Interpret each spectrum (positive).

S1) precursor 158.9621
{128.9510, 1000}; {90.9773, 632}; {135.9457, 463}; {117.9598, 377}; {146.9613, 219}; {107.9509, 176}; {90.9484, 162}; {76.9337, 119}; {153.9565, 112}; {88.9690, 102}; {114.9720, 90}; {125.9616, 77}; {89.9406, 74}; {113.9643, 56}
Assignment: Reads as inorganic or metal-containing ion. (p = 0.80). Elutes at 6.4 min.

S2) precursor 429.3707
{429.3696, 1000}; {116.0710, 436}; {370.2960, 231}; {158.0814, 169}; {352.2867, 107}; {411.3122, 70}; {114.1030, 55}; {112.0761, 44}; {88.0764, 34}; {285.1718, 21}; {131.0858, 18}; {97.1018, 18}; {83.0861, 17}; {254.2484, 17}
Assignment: Ion formula probably C24H49N2O4+. Class: Carboxylic acids and derivatives. (p = 0.69). Elutes at 4.6 min.
Fragment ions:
429.3696 = C24H49N2O4+ precursor
370.2960 = C21H40NO4+
352.2867 = C21H38NO3+
158.0814 = C7H12NO3+
131.0858 = C10H11+
116.0710 = C5H10NO2+
112.0761 = C6H10NO+
97.1018 = C7H13+
88.0764 = C4H10NO+

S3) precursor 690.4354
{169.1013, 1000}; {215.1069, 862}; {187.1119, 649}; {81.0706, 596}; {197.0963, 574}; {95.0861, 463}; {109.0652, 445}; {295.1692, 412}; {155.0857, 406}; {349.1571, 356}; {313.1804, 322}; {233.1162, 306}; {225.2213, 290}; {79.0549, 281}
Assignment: Candidate ion formulas, none certain: C35H65NO10P+ (96% of fragment height). Under C35H65NO10P+: fragments: 349.1571 C19H26O4P+, 313.1804 C20H25O3+, 225.2213 C15H29O+, 215.1069 C14H15O2+, 197.0963 C14H13O+, 187.1119 C13H15O+, 169.1013 C13H13+, 155.0857 C12H11+, 109.0652 C7H9O+, 95.0861 C7H11+, 81.0706 C6H9+, 79.0549 C6H7+. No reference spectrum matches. Elutes at 6.3 min.

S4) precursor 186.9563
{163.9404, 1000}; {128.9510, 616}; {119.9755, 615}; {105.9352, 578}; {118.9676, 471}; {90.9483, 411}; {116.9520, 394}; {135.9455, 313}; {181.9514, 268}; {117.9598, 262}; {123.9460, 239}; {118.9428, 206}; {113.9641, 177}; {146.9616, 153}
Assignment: Reads as inorganic or metal-containing ion. (p = 0.80). Elutes at 4.0 min.

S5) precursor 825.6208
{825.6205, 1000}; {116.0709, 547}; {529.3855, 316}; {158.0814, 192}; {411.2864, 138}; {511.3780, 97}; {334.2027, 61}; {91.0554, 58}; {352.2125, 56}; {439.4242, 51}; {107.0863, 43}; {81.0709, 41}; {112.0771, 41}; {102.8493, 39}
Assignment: Formula: undetermined. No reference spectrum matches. Elutes at 5.0 min.

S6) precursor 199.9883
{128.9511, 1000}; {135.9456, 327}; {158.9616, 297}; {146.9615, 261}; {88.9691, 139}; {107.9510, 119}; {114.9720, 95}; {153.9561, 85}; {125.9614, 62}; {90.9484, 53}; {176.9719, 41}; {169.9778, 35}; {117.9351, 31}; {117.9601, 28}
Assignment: Reads as inorganic or metal-containing ion. (p = 0.80). Elutes at 5.1 min.

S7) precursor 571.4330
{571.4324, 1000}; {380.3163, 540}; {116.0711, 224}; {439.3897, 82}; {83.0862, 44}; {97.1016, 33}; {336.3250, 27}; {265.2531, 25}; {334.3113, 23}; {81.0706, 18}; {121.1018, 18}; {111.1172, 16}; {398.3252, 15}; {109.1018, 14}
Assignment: Precursor loses C5H8O4 to 439.3897. Candidate ion formulas, none certain: C31H59N2O7+ (90% of fragment height). Under C31H59N2O7+: fragment formulas: 439.3897 C26H51N2O3+, 380.3163 C23H42NO3+, 334.3113 C22H40NO+, 265.2531 C18H33O+, 116.0711 C5H10NO2+, 97.1016 C7H13+, 83.0862 C6H11+. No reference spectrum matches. Elutes at 5.1 min.

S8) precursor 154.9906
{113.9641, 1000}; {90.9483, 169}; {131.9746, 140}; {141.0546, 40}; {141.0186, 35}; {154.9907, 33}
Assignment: Likely iron adduct ion: FeC4H7N2O+. (p = 0.86). Elutes at 3.6 min.

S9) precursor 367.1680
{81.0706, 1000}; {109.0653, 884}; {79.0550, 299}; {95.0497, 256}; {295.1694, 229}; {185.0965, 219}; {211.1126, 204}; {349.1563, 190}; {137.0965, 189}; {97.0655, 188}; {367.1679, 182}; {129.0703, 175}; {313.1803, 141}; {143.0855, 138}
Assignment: Formula: undetermined. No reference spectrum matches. Elutes at 6.3 min.

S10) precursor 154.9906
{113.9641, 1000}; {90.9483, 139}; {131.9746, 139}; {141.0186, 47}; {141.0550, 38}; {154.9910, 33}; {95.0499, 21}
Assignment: Likely iron adduct ion: FeC4H7N2O+. (p = 0.86). Elutes at 3.9 min.

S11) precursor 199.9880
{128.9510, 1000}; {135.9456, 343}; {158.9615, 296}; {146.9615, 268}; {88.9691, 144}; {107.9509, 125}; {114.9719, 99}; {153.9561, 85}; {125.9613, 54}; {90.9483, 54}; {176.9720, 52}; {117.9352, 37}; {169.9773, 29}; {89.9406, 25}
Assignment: Reads as inorganic or metal-containing ion. (p = 0.80). Elutes at 4.1 min.

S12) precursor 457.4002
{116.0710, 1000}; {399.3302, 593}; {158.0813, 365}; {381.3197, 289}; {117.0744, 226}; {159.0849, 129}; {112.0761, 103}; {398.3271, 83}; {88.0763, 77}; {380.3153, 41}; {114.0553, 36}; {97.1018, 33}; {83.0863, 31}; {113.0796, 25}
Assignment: Composition C26H53N2O4+; not identified further. This scan alone may not settle the call. (p = 0.97). Elutes at 5.0 min.
Fragment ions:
398.3271 = C23H44NO4+
380.3153 = C23H42NO3+
158.0813 = C7H12NO3+
116.0710 = C5H10NO2+
112.0761 = C6H10NO+
88.0763 = C4H10NO+

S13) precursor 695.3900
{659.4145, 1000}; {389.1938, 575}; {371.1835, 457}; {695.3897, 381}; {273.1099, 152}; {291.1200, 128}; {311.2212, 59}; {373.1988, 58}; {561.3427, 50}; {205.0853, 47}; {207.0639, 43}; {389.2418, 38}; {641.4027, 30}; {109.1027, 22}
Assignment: Ion formula probably C35H58NaO12+. What was isolated is the M+2 isotope of that ion. (p = 0.57). Elutes at 6.3 min.

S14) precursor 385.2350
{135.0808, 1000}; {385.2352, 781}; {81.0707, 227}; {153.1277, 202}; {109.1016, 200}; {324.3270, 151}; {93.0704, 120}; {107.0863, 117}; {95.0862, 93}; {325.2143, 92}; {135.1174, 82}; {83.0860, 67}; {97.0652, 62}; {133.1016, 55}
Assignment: Candidate ion formulas, none certain: C17H38O7P+ (94% of fragment height); C19H33N2O6+ (94% of fragment height). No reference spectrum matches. Elutes at 6.4 min.

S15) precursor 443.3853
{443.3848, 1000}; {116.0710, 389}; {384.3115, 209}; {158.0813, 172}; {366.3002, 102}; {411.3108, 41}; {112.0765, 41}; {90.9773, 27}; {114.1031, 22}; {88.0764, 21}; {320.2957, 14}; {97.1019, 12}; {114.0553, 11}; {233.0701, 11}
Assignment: Precursor loses C3H9N to 384.3115. Candidate ion formulas, none certain: C25H51N2O4+ (74% of fragment height). The first would be C25H50N2O4 as [M+H]+. Under C25H51N2O4+: assigned ions: 384.3115 C22H42NO4+, 366.3002 C22H40NO3+, 158.0813 C7H12NO3+, 116.0710 C5H10NO2+, 112.0765 C6H10NO+, 88.0764 C4H10NO+. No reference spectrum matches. Elutes at 4.8 min.

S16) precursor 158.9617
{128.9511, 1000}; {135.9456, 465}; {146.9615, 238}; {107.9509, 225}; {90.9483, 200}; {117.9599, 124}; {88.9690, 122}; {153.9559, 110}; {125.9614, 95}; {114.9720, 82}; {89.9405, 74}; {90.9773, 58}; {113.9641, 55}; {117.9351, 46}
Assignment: Reads as inorganic or metal-containing ion. (p = 0.80). Elutes at 4.2 min.

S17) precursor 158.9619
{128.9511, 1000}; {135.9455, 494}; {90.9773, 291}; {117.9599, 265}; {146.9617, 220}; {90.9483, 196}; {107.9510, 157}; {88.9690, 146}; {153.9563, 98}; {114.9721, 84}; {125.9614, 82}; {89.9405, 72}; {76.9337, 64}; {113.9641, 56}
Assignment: Reads as inorganic or metal-containing ion. (p = 0.80). Elutes at 5.6 min.

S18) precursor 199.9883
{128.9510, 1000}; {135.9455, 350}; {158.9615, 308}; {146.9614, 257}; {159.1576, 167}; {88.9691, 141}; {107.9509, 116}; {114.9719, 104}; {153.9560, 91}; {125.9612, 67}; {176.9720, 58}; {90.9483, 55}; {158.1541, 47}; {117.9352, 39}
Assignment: Reads as inorganic or metal-containing ion. (p = 0.80). Elutes at 4.7 min.

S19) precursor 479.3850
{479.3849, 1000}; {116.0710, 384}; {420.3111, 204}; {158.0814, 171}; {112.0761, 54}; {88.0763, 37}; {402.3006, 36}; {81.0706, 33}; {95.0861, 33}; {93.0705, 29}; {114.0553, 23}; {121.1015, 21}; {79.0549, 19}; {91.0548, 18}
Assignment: Ion formula probably C28H51N2O4+. (p = 0.88). Elutes at 4.7 min.
Fragment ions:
479.3849 = C28H51N2O4+ precursor
420.3111 = C25H42NO4+
402.3006 = C25H40NO3+
158.0814 = C7H12NO3+
121.1015 = C9H13+
116.0710 = C5H10NO2+
114.0553 = C5H8NO2+
112.0761 = C6H10NO+
95.0861 = C7H11+
93.0705 = C7H9+
91.0548 = C7H7+
88.0763 = C4H10NO+
81.0706 = C6H9+
79.0549 = C6H7+

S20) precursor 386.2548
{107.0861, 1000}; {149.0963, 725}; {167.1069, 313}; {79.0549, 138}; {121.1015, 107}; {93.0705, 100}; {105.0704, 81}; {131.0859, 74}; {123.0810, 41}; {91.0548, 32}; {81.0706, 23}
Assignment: C20H36NO6+; most likely C10H16O3 as [2M+NH4]+. No structure assigned. Another ion of the same compound would help confirm this. (p = 0.86). Elutes at 4.0 min.
Fragment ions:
167.1069 = C10H15O2+
149.0963 = C10H13O+
131.0859 = C10H11+
123.0810 = C8H11O+
121.1015 = C9H13+
107.0861 = C8H11+
105.0704 = C8H9+
93.0705 = C7H9+
79.0549 = C6H7+

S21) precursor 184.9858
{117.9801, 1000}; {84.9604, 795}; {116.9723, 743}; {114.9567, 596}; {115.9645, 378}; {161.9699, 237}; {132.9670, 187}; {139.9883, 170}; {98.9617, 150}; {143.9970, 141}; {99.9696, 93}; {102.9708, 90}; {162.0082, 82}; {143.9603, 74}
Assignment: Reads as inorganic or metal-containing ion. (p = 0.80). Elutes at 5.0 min.

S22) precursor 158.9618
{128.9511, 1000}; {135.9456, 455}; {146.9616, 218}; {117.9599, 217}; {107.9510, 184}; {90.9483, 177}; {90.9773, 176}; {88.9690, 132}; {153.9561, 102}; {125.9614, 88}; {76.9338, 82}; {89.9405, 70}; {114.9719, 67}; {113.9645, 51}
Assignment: Reads as inorganic or metal-containing ion. (p = 0.80). Elutes at 4.9 min.

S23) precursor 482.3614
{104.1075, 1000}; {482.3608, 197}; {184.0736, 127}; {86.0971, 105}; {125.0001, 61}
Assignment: Probably LPC O-16:0, C24H52NO6P, as [M+H]+. (p = 0.84). Elutes at 5.9 min.
Fragment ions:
482.3608 = C24H53NO6P+ precursor
184.0736 = C5H15NO4P+
125.0001 = C2H6O4P+
104.1075 = C5H14NO+
86.0971 = C5H12N+

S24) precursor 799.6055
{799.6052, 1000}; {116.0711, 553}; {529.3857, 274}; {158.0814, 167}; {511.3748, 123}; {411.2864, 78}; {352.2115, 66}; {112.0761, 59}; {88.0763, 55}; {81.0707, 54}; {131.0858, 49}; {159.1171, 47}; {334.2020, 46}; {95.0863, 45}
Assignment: Formula: undetermined. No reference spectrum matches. Elutes at 4.9 min.

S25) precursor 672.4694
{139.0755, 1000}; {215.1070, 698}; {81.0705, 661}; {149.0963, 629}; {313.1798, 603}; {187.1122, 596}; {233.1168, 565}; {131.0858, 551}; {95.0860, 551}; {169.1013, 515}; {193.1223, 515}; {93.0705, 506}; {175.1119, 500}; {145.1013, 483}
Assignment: Candidate ion formulas, none certain: C36H66NO10+ (95% of fragment height). The first would be C36H62O10 as [M+NH4]+. Under C36H66NO10+: main product ions: 313.1798 C20H25O3+, 215.1070 C14H15O2+, 193.1223 C12H17O2+, 187.1122 C13H15O+, 175.1119 C12H15O+, 169.1013 C13H13+, 149.0963 C10H13O+, 145.1013 C11H13+, 139.0755 C8H11O2+, 131.0858 C10H11+, 95.0860 C7H11+, 93.0705 C7H9+, 81.0705 C6H9+. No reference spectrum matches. Elutes at 5.6 min.

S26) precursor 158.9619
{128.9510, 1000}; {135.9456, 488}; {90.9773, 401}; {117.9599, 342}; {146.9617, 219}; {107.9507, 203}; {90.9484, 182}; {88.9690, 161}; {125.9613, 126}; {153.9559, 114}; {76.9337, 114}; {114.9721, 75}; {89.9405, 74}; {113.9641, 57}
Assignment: Reads as inorganic or metal-containing ion. (p = 0.80). Elutes at 6.0 min.

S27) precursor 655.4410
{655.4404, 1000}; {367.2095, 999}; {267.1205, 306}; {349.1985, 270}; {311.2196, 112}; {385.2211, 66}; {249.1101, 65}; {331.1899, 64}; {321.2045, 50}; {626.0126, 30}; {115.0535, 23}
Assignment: Ion formula probably C36H63O10+. Another ion of the same compound would help confirm this. Elutes at 5.8 min.

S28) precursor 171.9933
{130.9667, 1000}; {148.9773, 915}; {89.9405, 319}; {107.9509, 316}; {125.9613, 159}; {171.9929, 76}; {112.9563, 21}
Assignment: Reads as inorganic or metal-containing ion. (p = 0.80). Elutes at 4.6 min.

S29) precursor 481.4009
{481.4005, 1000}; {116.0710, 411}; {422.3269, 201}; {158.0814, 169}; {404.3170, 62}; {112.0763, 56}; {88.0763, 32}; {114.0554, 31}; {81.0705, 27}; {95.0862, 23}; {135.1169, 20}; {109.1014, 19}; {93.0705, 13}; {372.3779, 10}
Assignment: Ion formula probably C28H53N2O4+. (p = 0.77). Elutes at 4.9 min.
Fragment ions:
481.4005 = C28H53N2O4+ precursor
422.3269 = C25H44NO4+
404.3170 = C25H42NO3+
158.0814 = C7H12NO3+
135.1169 = C10H15+
116.0710 = C5H10NO2+
114.0554 = C5H8NO2+
112.0763 = C6H10NO+
109.1014 = C8H13+
95.0862 = C7H11+
88.0763 = C4H10NO+
81.0705 = C6H9+

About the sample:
Source: Stachytarpheta cayennensis
Acquired on: Q Exactive
Preparation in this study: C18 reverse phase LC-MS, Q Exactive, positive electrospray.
This injection: method: C18 reverse phase, positive mode, Q Exactive; latitude and longitude as deposited: 21.64 N, 158.07 W; material: plant; extract: methanol-water (4:1)
Dataset: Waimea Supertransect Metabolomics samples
